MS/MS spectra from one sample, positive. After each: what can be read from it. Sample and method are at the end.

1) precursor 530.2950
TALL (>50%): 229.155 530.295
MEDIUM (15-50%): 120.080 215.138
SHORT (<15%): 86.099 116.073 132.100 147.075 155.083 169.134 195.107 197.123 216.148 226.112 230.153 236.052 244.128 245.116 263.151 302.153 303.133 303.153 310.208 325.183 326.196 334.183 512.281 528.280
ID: Low-mass fragments fit 147.075 C5H11N2O3+. Tentative formulas, best first: C27H40N5O6+ (91% of fragment height). Elutes at 222 s.

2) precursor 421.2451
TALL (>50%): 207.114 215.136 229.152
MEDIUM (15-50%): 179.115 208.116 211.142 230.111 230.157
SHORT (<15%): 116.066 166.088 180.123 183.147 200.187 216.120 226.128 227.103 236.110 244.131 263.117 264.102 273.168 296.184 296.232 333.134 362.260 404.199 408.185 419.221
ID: Ion C21H33N4O5+, likely [M+H]+ of C21H32N4O5; structure open. A better scan would help confirm this. Elutes at 220 s.
Annotated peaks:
  180.123 = C7H18NO4+
  183.147 = C10H19N2O+
  207.114 = C11H15N2O2+
  227.103 = C10H15N2O4+
  229.152 = C11H21N2O3+
  230.111 = C9H16N3O4+
  296.184 = C16H26NO4+
  296.232 = C16H30N3O2+

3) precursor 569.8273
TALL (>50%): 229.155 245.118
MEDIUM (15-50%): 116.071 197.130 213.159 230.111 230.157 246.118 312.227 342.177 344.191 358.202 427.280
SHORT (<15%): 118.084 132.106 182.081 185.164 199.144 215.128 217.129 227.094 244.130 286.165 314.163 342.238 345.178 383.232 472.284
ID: Low-mass fragments fit 118.084 C5H12NO2+, 116.071 C5H10NO2+. Elutes at 224 s.

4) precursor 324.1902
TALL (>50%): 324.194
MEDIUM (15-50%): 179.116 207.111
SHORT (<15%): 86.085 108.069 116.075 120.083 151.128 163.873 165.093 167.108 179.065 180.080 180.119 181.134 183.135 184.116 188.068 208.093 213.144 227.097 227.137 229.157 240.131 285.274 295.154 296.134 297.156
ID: Ion formula probably C16H26N3O4+. A better scan would help confirm this. Elutes at 225 s.
Annotated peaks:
  179.116 = C10H15N2O+
  180.080 = C13H10N+
  181.134 = C10H17N2O+
  188.068 = C6H10N3O4+
  207.111 = C11H15N2O2+
  227.137 = C11H19N2O3+ (C5H7NO lost)
  324.194 = C16H26N3O4+ (precursor)

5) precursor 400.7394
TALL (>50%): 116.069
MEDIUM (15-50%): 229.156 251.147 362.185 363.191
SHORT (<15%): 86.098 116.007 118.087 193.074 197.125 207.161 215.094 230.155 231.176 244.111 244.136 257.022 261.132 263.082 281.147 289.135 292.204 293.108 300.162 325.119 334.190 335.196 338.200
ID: Low-mass fragments fit 118.087 C5H12NO2+, 116.069 C5H10NO2+, 86.098 C5H12N+. Elutes at 220 s.

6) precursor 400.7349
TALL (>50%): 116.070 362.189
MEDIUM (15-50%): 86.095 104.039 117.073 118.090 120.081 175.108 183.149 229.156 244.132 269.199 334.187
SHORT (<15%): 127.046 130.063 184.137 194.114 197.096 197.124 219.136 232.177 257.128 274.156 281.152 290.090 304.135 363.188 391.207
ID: Low-mass fragments fit 116.070 C5H10NO2+, 86.095 C5H12N+. Elutes at 221 s.

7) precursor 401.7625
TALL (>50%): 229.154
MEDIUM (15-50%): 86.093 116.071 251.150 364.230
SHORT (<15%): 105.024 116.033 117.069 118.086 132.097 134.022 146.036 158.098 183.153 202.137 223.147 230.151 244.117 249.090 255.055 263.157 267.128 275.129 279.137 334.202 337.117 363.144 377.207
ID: Low-mass fragments fit 118.086 C5H12NO2+, 116.071 C5H10NO2+, 116.033 C4H6NO3+. Elutes at 217 s.

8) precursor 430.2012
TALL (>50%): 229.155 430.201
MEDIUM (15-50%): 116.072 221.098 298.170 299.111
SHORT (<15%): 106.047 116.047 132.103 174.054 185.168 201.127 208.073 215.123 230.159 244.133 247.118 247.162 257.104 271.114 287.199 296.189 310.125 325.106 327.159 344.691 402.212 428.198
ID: Low-mass fragments fit 132.103 C6H14NO2+, 116.072 C5H10NO2+. Elutes at 219 s.

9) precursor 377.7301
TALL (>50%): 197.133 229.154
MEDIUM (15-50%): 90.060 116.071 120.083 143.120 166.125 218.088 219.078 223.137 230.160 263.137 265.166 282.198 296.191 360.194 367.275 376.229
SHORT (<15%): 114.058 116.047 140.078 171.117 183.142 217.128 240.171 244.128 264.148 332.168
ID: Low-mass fragments fit 116.071 C5H10NO2+. Elutes at 205 s.

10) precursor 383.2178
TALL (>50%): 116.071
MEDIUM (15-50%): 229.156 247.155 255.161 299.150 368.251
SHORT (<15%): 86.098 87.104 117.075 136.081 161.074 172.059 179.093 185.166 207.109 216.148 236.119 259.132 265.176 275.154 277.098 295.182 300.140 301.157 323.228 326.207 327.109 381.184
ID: Low-mass fragments fit 116.071 C5H10NO2+, 86.098 C5H12N+. Elutes at 204 s.

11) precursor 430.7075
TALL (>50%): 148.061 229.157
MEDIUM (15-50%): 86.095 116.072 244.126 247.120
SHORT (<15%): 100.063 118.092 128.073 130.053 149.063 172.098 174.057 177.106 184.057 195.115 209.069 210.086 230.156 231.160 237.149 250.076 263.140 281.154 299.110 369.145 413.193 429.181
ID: Low-mass fragments fit 116.072 C5H10NO2+, 86.095 C5H12N+. Elutes at 221 s.

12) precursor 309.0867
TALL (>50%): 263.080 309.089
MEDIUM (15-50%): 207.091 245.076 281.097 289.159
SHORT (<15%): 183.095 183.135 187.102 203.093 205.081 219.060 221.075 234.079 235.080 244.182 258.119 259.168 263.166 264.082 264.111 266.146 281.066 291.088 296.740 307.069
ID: Ion formula probably C17H13N2O4+. Elutes at 217 s.

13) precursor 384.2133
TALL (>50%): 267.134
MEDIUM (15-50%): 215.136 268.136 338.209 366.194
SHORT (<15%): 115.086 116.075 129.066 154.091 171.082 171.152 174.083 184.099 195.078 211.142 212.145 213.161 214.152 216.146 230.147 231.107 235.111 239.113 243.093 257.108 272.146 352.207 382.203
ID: Ion C18H30N3O6+, likely [M+H]+ of C18H29N3O6; structure open. A better scan would help confirm this. Elutes at 219 s.
Annotated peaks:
  115.086 = C5H11N2O+
  129.066 = C5H9N2O2+
  195.078 = C9H11N2O3+
  211.142 = C11H19N2O2+
  212.145 = C15H18N+
  214.152 = C10H20N3O2+
  215.136 = C10H19N2O3+
  230.147 = C10H20N3O3+
  235.111 = C17H15O+
  267.134 = C13H19N2O4+
  272.146 = C13H22NO5+
  338.209 = C17H28N3O4+ (CH2O2 lost)

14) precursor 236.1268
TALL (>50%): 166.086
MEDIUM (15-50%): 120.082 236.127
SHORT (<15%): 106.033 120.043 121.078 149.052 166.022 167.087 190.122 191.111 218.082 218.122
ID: Ion formula probably C13H18NO3+. Class: Carboxylic acids and derivatives. Elutes at 208 s.
Candidates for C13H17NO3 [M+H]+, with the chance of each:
  2-(2-methylpropanoylamino)-3-phenylpropanoic acid, CC(C)C(=O)NC(Cc1ccccc1)C(=O)O: 0.29
  Phe-C4:0, CCCC(=O)NC(Cc1ccccc1)C(=O)O: 0.16
  not listed: 0.55
Annotated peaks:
  120.082 = C8H10N+
  166.086 = C9H12NO2+ (C4H6O lost)
  190.122 = C12H16NO+ (CH2O2 lost)
  236.127 = C13H18NO3+ (precursor)

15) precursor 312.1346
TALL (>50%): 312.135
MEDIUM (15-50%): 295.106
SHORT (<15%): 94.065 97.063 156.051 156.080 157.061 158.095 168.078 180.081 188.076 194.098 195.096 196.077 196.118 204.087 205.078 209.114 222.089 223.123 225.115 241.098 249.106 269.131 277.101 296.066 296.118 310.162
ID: Ion formula probably C17H18N3O3+. A better scan would help confirm this. Elutes at 213 s.
Annotated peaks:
  156.080 = C11H10N+
  157.061 = C6H9N2O3+
  158.095 = C11H12N+
  180.081 = C13H10N+
  194.098 = C14H12N+
  196.077 = C13H10NO+
  205.078 = C14H9N2+
  223.123 = C15H15N2+ (C2H3NO3 lost)
  241.098 = C14H13N2O2+ (C3H5NO lost)
  269.131 = C16H17N2O2+ (HNCO lost)
  295.106 = C17H15N2O3+ (NH3 lost)
  312.135 = C17H18N3O3+ (precursor)

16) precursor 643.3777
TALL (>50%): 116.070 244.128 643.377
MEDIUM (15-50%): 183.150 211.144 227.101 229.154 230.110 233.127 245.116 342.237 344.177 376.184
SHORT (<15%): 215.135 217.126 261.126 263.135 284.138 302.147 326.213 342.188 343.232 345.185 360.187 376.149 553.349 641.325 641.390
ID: Ion C33H51N6O7+, likely [M+H]+ of C33H50N6O7; structure open. Class: Polypeptides. A better scan would help confirm this. Elutes at 216 s.
Candidates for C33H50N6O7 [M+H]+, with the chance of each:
  CCC(C)C(NC(=O)C1CCCN1C(=O)C(Cc1ccccc1)NC(=O)C1CCCN1C(=O)CN)C(=O)NC(CC(C)C)C(=O)O: 0.16
  CCC(C)C(NC(=O)C(NC(=O)C1CCCN1C(=O)C(Cc1ccccc1)NC(=O)C1CCCN1C(=O)CN)C(C)CC)C(=O)O: 0.11
  not listed: 0.73
Annotated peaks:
  116.070 = C5H10NO2+
  183.150 = C10H19N2O+
  211.144 = C11H19N2O2+
  229.154 = C11H21N2O3+
  233.127 = C13H17N2O2+
  244.128 = C10H18N3O4+
  263.135 = C9H19N4O5+
  360.187 = C14H26N5O6+
  376.149 = C18H22N3O6+
  553.349 = C30H45N6O4+ (C3H6O3 lost)
  643.377 = C33H51N6O7+ (precursor)

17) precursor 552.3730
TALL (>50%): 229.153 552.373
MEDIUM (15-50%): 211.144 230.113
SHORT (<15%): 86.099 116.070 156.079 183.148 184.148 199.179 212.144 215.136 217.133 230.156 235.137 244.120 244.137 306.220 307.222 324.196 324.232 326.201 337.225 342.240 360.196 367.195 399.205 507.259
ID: Ion C28H50N5O6+, likely [M+H]+ of C28H49N5O6; structure open. Elutes at 210 s.
Candidates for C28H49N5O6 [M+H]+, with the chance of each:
  CC(C)CC(N)C(=O)N1CCCC1C(=O)NC(CC(C)C)C(=O)N1CCCC1C(=O)NC(CC(C)C)C(=O)O: 0.11
  CCC(C)C(N)C(=O)N1CCCC1C(=O)NC(C(=O)N1CCCC1C(=O)NC(C(=O)O)C(C)CC)C(C)CC (in silico): 0.04
  not listed: 0.85
Annotated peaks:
  183.148 = C10H19N2O+
  211.144 = C11H19N2O2+
  217.133 = C13H17N2O+
  229.153 = C11H21N2O3+
  230.113 = C9H16N3O4+
  326.201 = C11H28N5O6+
  552.373 = C28H50N5O6+ (precursor)

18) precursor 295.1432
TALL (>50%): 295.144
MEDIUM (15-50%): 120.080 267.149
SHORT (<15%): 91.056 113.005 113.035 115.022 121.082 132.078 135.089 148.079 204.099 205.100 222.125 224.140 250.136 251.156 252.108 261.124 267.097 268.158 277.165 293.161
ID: Ion C18H19N2O2+, likely [M+H]+ of C18H18N2O2; structure open. A better scan would help confirm this. Elutes at 216 s.
Annotated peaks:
  113.035 = C4H5N2O2+
  120.080 = C8H10N+
  205.100 = C16H13+ (C2H6N2O2 lost)
  224.140 = C16H18N+ (C2HNO2 lost)
  251.156 = C17H19N2+ (CO2 lost)
  267.149 = C17H19N2O+ (CO lost)
  295.144 = C18H19N2O2+ (precursor)

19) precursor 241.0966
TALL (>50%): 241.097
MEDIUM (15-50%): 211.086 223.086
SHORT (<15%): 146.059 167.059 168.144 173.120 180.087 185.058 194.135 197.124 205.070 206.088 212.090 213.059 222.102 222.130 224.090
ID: Ion C14H13N2O2+, likely [M+H]+ of C14H12N2O2; structure open. A better scan would help confirm this. Elutes at 224 s.
Candidates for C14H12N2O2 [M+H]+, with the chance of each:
  CCOC(=O)c1cc2c(cn1)[nH]c1ccccc12: 0.31
  1-Ethoxycarbonyl-beta-carboline, CCOC(=O)c1nccc2c1[nH]c1ccccc12: 0.06
  not listed: 0.63
Annotated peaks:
  146.059 = C9H8NO+ (C5H5NO lost)
  167.059 = C11H7N2+ (C3H6O2 lost)
  185.058 = C12H9O2+ (C2H4N2 lost)
  211.086 = C13H11N2O+ (CH2O lost)
  223.086 = C14H11N2O+ (H2O lost)
  241.097 = C14H13N2O2+ (precursor)

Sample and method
Sample origin: Staphylococcus warneri
Acquired on: maXis
Preparation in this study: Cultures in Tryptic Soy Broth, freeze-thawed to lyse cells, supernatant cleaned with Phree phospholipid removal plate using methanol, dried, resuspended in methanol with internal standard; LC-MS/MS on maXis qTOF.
Material: bacterial culture supernatant extract
Medium: Tryptic Soy Broth
Setting: healthy human skin isolate
Extract: methanol
Dataset: Staphylococcus healthy skin isolates
MassIVE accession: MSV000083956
